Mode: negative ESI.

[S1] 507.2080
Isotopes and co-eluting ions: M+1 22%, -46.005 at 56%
463.2180 100 C21H35O11- (loss of CO2)
ID: Best ion formula, uncertain: C22H35O13-. RT = 2293 s Energy setting: 35.

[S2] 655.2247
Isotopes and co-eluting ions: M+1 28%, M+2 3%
305.3195 9
327.1742 14 C24H23O-
451.1956 7 C23H31O9-
479.1704 100 C27H27O8-
493.1139 13
535.1767 8
593.3176 7
595.3292 11
611.1733 8
637.2200 58
ID: Best ion formula, uncertain: C30H39O16-. RT = 2358 s Energy setting: 35.

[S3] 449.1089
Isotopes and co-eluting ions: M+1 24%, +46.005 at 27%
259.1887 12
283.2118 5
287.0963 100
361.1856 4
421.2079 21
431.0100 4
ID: Best ion formula, uncertain: C21H21O11-. RT = 2354 s Energy setting: 35.

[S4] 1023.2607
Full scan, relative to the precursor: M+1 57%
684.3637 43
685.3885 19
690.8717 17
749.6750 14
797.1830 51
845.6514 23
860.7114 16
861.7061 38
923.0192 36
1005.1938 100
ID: Best ion formula, uncertain: C45H51O27-. Some main peaks are unassigned, so the spectrum may be mixed. RT = 2371 s Energy setting: 35.

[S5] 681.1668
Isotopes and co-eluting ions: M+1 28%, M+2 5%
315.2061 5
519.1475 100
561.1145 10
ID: Best ion formula, uncertain: C30H33O18-. A better scan would help confirm this. RT = 2353 s Energy setting: 35.

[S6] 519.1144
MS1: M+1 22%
243.0966 5
271.0721 10
285.0119 12
299.0183 9
314.0493 100
315.1605 30
357.0988 28 C19H17O7-
459.2189 4
ID: Best ion formula, uncertain: C24H23O13-. RT = 2322 s Energy setting: 35.
Chance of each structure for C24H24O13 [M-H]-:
isorhamnetin 3-(2''-acetylglucoside), COc1cc(-c2oc3cc(O)cc(O)c3c(=O)c2OC2OC(CO)C(O)C(O)C2OC(C)=O)ccc1O (0.10)
COc1cc(-c2oc3cc(O)cc(O)c3c(=O)c2OC2OC(CO)C(O)C(OC(C)=O)C2O)ccc1O (0.05)
something else (0.85)

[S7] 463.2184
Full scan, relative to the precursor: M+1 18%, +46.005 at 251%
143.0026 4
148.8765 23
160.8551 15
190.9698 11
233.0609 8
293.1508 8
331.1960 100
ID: Best ion formula, uncertain: C21H35O11-. A better scan would help confirm this. RT = 2299 s Energy setting: 35.

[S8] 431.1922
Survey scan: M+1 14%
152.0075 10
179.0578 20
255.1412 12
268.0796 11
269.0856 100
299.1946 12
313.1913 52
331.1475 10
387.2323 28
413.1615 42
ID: Best ion formula, uncertain: C20H31O10-. A better scan would help confirm this. Some main peaks are unassigned, so the spectrum may be mixed. RT = 2340 s Energy setting: 35.

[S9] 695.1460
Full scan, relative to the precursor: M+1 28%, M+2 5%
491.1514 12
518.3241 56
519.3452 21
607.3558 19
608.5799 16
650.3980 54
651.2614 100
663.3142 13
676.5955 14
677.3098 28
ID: Best ion formula, uncertain: C30H31O19-. A better scan would help confirm this. Some main peaks are unassigned, so the spectrum may be mixed. RT = 2364 s Energy setting: 35.

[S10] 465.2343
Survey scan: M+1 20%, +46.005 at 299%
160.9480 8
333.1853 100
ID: The ion is C21H37O11-. This ion alone may not settle the call. Some main peaks are unassigned, so the spectrum may be mixed. RT = 2336 s Energy setting: 35.

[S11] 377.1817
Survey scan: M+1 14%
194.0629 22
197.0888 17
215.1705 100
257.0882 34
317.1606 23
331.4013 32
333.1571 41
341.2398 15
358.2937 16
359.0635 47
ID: Best ion formula, uncertain: C17H29O9-. RT = 2352 s Energy setting: 35.

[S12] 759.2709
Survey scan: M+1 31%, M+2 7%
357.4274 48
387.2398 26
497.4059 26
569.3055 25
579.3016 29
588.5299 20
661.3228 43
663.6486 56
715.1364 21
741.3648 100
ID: Best ion formula, uncertain: C34H47O19-. A better scan would help confirm this. Some main peaks are unassigned, so the spectrum may be mixed. RT = 2327 s Energy setting: 35.

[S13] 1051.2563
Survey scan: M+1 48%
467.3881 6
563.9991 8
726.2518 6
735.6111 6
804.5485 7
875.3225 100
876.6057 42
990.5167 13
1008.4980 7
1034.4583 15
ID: Best ion formula, uncertain: C46H51O28-. A better scan would help confirm this. Some main peaks are unassigned, so the spectrum may be mixed. RT = 2318 s Energy setting: 35.

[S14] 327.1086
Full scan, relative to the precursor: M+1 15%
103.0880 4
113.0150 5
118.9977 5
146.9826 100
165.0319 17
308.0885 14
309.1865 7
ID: Best ion formula, uncertain: C15H19O8-. A better scan would help confirm this. Some main peaks are unassigned, so the spectrum may be mixed. RT = 2351 s Energy setting: 35.

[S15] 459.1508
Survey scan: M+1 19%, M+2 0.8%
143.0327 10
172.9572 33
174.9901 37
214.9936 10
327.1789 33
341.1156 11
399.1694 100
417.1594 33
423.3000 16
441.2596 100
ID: Best ion formula, uncertain: C20H27O12-. A better scan would help confirm this. RT = 2311 s Energy setting: 35.

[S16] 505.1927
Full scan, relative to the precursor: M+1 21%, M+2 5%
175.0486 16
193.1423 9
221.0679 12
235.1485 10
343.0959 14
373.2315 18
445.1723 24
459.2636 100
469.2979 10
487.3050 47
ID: Best ion formula, uncertain: C22H33O13-. Some main peaks are unassigned, so the spectrum may be mixed. RT = 2344 s Energy setting: 35.

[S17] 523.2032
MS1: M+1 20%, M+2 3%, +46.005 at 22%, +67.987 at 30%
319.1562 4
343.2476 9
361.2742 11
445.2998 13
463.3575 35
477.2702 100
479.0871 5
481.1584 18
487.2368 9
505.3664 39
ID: Best ion formula, uncertain: C22H35O14-. This ion alone may not settle the call. Some main peaks are unassigned, so the spectrum may be mixed. RT = 2354 s Energy setting: 35.

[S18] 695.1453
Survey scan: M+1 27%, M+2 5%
489.1875 25
651.1579 100 C29H31O17- (loss of CO2)
ID: Best ion formula, uncertain: C30H31O19-. RT = 2298 s Energy setting: 35.

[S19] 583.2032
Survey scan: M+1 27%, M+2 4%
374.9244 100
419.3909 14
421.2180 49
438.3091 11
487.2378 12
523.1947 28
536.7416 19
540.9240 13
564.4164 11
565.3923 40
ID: Best ion formula, uncertain: C27H35O14-. A better scan would help confirm this. Some main peaks are unassigned, so the spectrum may be mixed. RT = 2303 s Energy setting: 35.

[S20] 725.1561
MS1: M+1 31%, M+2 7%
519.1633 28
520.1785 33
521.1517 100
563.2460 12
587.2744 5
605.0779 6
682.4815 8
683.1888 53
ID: Best ion formula, uncertain: C31H33O20-. A better scan would help confirm this. RT = 2321 s Energy setting: 35.

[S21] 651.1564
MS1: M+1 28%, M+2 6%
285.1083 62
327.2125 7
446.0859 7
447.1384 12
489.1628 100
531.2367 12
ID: Best ion formula, uncertain: C29H31O17-. A better scan would help confirm this. RT = 2297 s Energy setting: 35.

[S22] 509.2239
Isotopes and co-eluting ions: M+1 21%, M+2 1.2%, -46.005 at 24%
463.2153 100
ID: Best ion formula, uncertain: C22H37O13-. A better scan would help confirm this. RT = 2345 s Energy setting: 35.

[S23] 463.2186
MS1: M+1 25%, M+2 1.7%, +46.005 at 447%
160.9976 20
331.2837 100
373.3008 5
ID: Best ion formula, uncertain: C21H35O11-. This ion alone may not settle the call. Some main peaks are unassigned, so the spectrum may be mixed. RT = 2349 s Energy setting: 35.

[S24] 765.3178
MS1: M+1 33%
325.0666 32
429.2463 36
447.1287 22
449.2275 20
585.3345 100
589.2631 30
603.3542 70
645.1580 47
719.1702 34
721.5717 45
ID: Best ion formula, uncertain: C34H53O19-. A better scan would help confirm this. Some main peaks are unassigned, so the spectrum may be mixed. RT = 2306 s Energy setting: 35.

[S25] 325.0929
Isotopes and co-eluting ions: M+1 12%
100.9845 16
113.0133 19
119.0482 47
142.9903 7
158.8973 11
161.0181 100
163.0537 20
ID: Best ion formula, uncertain: C15H17O8-. A better scan would help confirm this. Some main peaks are unassigned, so the spectrum may be mixed. RT = 2335 s Energy setting: 35.

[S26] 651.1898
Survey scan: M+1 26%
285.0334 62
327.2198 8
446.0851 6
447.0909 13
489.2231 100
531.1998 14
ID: Best ion formula, uncertain: C30H35O16-. A better scan would help confirm this. Some main peaks are unassigned, so the spectrum may be mixed. RT = 2309 s Energy setting: 35.

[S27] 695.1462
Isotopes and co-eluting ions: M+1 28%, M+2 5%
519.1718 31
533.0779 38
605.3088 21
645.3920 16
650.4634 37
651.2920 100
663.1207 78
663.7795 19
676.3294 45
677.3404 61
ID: Best ion formula, uncertain: C30H31O19-. Some main peaks are unassigned, so the spectrum may be mixed. RT = 2334 s Energy setting: 35.

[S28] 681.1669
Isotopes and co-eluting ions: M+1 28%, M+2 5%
315.1015 58 C21H15O3-
316.2076 10
357.1308 7
476.3746 5
477.2118 18
519.1314 100 C28H23O10-
520.1787 31
561.1311 9
ID: Best ion formula, uncertain: C30H33O18-. RT = 2326 s Energy setting: 35.

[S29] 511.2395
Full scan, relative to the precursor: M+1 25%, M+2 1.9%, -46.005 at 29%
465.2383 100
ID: The ion is C22H39O13-. A better scan would help confirm this. RT = 2334 s Energy setting: 35.

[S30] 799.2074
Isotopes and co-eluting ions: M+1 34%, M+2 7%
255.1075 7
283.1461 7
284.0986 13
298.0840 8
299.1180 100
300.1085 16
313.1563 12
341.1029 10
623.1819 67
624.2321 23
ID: Best ion formula, uncertain: C38H39O19-. A better scan would help confirm this. Some main peaks are unassigned, so the spectrum may be mixed. RT = 2340 s Energy setting: 35.

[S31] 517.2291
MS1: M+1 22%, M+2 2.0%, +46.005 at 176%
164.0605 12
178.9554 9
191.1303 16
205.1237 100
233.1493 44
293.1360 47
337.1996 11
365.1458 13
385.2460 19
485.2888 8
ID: Best ion formula, uncertain: C24H37O12-. This ion alone may not settle the call. RT = 2302 s Energy setting: 35.

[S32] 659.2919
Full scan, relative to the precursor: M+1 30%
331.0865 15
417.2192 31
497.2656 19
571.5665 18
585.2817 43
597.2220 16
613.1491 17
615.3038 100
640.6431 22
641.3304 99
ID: Best ion formula, uncertain: C31H47O15-. Some main peaks are unassigned, so the spectrum may be mixed. RT = 2356 s Energy setting: 35.

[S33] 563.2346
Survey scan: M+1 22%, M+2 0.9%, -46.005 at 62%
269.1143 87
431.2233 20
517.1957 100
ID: The ion is C25H39O14-. A better scan would help confirm this. Some main peaks are unassigned, so the spectrum may be mixed. RT = 2300 s Energy setting: 35.

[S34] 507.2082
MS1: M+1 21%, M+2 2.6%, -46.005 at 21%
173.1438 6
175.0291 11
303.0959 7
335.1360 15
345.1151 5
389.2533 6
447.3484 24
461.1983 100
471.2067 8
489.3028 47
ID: The ion is C22H35O13-. RT = 2353 s Energy setting: 35.

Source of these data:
Listed for the study as a whole: Petroselinum crispum, blank sample
Acquired on: LTQ-FT (Thermo Fisher Scientific)
Sample metadata: organism: Petroselinum crispum; tissue: shoot; treatment: greenhouse grown; cultivar: Paramount
Study: LC-MS analysis of parsley
